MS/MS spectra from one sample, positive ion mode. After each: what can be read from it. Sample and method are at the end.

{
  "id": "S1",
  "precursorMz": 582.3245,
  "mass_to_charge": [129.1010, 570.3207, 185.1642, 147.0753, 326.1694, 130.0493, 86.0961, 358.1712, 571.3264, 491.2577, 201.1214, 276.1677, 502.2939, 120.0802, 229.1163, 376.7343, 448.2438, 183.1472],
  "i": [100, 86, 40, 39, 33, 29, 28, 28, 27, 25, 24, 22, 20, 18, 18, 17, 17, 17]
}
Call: By mass alone: 130.0493 C5H8NO3+, 120.0802 C8H10N+, 86.0961 C5H12N+. No formula scored well. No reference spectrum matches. RT 4.0 min.

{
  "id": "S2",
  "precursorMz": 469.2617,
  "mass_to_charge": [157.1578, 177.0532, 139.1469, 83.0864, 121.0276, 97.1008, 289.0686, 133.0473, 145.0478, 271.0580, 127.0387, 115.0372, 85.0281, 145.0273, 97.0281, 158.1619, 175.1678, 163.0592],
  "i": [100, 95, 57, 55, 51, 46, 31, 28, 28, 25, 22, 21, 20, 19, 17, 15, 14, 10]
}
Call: By mass alone: 127.0387 C6H7O3+, 97.1008 C7H13+, 85.0281 C4H5O2+. No formula scored well. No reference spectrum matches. RT 3.9 min.

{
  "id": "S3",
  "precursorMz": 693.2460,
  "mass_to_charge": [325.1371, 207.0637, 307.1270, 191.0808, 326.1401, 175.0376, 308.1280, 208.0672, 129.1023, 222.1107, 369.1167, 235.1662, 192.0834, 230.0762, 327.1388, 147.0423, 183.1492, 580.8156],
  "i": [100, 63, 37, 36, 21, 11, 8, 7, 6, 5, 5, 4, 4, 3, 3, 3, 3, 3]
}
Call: Best ion formula, uncertain: C32H41N2O15+. Estimated probability 0.57. RT 4.0 min.
Assigned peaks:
129.1023: C6H13N2O+
191.0808: C10H11N2O2+
235.1662: C10H23N2O4+
369.1167: C17H21O9+

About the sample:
Source given for the study: food metagenome
Acquired on: maXis
Study design: Global FoodOmics survey of metabolites in many fruits and vegetables, extracted with ethanol. Each run is a different food item, with no experimental treatment groups, plus blanks and a standard mix.
Preparation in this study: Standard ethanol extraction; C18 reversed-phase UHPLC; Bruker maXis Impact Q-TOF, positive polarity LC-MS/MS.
Run details: method: C18 RP-UHPLC, positive mode, maXis Impact; extract: ethanol
Study: GFOP - Food - Plate12 fruit vegetable
Accession: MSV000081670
